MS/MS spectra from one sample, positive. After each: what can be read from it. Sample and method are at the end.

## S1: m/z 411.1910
145.0284 21 C9H5O2+
147.0441 35 C9H7O2+ coumaroyl acylium
177.0547 100 C10H9O3+ feruloyl acylium
178.0580 10
189.1121 8 C9H17O4+
218.1178 6 C13H16NO2+ (*CCCCNC(=O)C=Cc1ccc(O)cc1)
235.1441 27 C13H19N2O2+ (*NCCCCNC(=O)C=Cc1ccc(O)cc1)
265.1544 21 C14H21N2O3+
277.2158 9
279.2314 7
Likely COc1cc(C=CC(=O)NCCCCNC(=O)C=Cc2ccc(O)cc2)ccc1O (C23H26N2O5, [M+H]+). Observed at 191 s.
Ranked candidates for C23H26N2O5 [M+H]+: 0.72 COc1cc(C=CC(=O)NCCCCNC(=O)C=Cc2ccc(O)cc2)ccc1O | 0.04 Coumaroyl feruloylputrescine, COc1cc(C=CC(=O)N(CCCCN)C(=O)C=Cc2ccc(O)cc2)ccc1O | 0.24 other

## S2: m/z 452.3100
84.0810 63 C5H10N+
86.0964 10 C5H12N+
95.0856 9 C7H11+
110.0714 98 C5H8N3+
156.0770 84 C6H10N3O2+
288.1947 9 C18H26NO2+
371.2697 9 C23H35N2O2+ (CH7NO3 lost)
389.2803 12 C23H37N2O3+ (CH5NO2 lost)
435.2853 41 C24H39N2O5+ (NH3 lost)
452.3130 100 C24H42N3O5+ precursor
C24H42N3O5+; most likely C24H41N3O5 as [M+H]+. No structure assigned. Observed at 194 s.
Ranked candidates for C24H41N3O5 [M+H]+: 0.07 O=C(O)CCCCCCCCCCCCCCCCC(=O)NC(Cc1cnc[nH]1)C(=O)O (in silico) | 0.05 O=C(CCCCCCCC1OC1CCCCCCCCO)NC(Cc1cnc[nH]1)C(=O)O (in silico) | 0.88 other

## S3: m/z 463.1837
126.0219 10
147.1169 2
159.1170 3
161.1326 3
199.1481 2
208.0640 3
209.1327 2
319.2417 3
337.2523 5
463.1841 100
Small ions: 161.1326 C12H17+, 159.1170 C12H15+, 147.1169 C11H15+. Formula: undetermined. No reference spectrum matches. Observed at 194 s.

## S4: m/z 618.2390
148.0039 100
395.2558 28
396.2592 8
484.2485 17
485.2525 6
502.2595 21
503.2626 7
520.2701 27 C26H43NNaO6S+ (H2O4S lost)
521.2733 9
538.2805 5 C26H45NNaO7S+ (SO3 lost)
[M+Na]+ of C26H45NO10S2; a weak lead is 3-Sulfocholyltaurine, CC(CCC(=O)NCCS(=O)(=O)O)C1CCC2C3C(O)CC4CC(OS(=O)(=O)O)CCC4(C)C3CC(O)C12C or something close to it. Observed at 189 s.
Ranked candidates for C26H45NO10S2 [M+Na]+: 0.14 3-Sulfocholyltaurine, CC(CCC(=O)NCCS(=O)(=O)O)C1CCC2C3C(O)CC4CC(OS(=O)(=O)O)CCC4(C)C3CC(O)C12C | 0.09 CC(CCC(=O)NCCS(=O)(=O)O)C1CCC2C3C(OS(=O)(=O)O)CC4CC(O)CCC4(C)C3CC(O)C12C | 0.07 CC(CCC(=O)NCCS(=O)(=O)O)C1CCC2C3C(OS(=O)(=O)O)C(O)C4CC(O)CCC4(C)C3CCC12C | 0.70 other

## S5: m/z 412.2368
67.0546 25 C5H7+
81.0701 36 C6H9+
95.0856 33 C7H11+
97.1012 30 C7H13+
107.0854 20 C8H11+
109.1013 21 C8H13+
125.0961 60 C8H13O+
189.1122 100 C9H17O4+
277.2159 79
279.2313 46
Best ion formula, uncertain: C18H38NO7S+. This scan alone may not settle the call. Observed at 196 s.

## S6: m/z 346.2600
60.0449 100
70.0655 79
81.0702 27 C6H9+
95.0856 21 C7H11+
107.0856 18 C8H11+
123.0804 20 C8H11O+
202.1228 23
275.2003 47 C18H27O2+ (H9NO3 lost)
291.1950 27
293.2108 31 C18H29O3+ (2 H2O + NH3 lost)
Best ion formula, uncertain: C18H36NO5+. This scan alone may not settle the call. Observed at 192 s.

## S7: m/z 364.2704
67.0546 76 C5H7+
81.0701 81 C6H9+
85.0649 46 C5H9O+
93.0700 66 C7H9+
109.1013 52 C8H13+
125.0962 48 C8H13O+
139.1118 100 C9H15O+
173.1174 54 C9H17O3+
275.1999 71 C18H27O2+ (H11NO4 lost)
293.2108 63 C18H29O3+ (H9NO3 lost)
Tentatively the lipid FA 18:1;O4 (C18H34O6, [M+NH4]+). Observed at 193 s.

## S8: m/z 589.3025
164.0707 3
343.1655 100 C19H23N2O4+
344.1688 21
466.2332 2
589.3024 13 C33H41N4O6+ precursor
Tentatively C=CC1=C(C)C(CC2=NC(=Cc3[nH]c(CC4NC(=O)C(C)=C4CC)c(C)c3CCC(=O)O)C(CCC(=O)O)=C2C)NC1=O (C33H40N4O6, [M+H]+). Observed at 195 s.
Ranked candidates for C33H40N4O6 [M+H]+: 0.55 C=CC1=C(C)C(CC2=NC(=Cc3[nH]c(CC4NC(=O)C(C)=C4CC)c(C)c3CCC(=O)O)C(CCC(=O)O)=C2C)NC1=O | 0.45 other

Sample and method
Sample origin: Mus musculus
Instrument: Q Exactive
Preparation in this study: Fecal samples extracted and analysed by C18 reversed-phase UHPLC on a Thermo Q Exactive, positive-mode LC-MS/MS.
Sample: strain: C57BL/6N; latitude and longitude as deposited: 42.06 N, 87.67 W; time: day 4 of sleep disruption; medium: regular chow diet; method: C18 RP UHPLC, Q Exactive, positive mode; material: feces; treatment: sleep disruption
Project: ONR MouseStudy
